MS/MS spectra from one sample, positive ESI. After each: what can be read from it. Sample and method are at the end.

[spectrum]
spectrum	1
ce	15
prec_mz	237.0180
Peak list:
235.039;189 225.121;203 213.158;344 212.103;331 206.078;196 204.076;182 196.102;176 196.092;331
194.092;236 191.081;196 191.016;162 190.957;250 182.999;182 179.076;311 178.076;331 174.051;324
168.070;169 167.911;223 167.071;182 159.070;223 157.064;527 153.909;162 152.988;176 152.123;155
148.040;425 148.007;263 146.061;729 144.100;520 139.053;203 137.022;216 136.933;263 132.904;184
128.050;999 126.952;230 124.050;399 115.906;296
Formula: undetermined. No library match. The spectrum may be mixed. Eluted at 1.4 min.

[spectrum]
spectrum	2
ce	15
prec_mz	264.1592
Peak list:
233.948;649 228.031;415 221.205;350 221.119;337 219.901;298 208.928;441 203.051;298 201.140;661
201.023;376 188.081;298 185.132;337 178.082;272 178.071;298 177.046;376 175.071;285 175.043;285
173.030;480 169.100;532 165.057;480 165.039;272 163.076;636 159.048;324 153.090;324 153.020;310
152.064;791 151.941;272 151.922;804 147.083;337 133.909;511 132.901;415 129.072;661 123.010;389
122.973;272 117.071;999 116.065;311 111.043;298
Tentative composition C15H22NO3+. Some main peaks are unassigned, so the spectrum may be mixed. Eluted at 3.8 min.

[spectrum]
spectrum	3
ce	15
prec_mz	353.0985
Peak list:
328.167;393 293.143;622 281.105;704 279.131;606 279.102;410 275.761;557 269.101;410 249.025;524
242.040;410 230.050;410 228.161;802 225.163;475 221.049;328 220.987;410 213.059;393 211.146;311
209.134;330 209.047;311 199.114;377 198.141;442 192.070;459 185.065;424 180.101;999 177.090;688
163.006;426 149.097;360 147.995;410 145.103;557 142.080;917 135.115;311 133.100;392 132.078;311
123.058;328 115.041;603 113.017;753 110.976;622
Tentative composition C16H19N2O5S+. The selected precursor is its M+2 isotope peak. (p = 0.64). Eluted at 4.4 min.

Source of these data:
Mass spectrometer: Waters SYNAPT G2-S
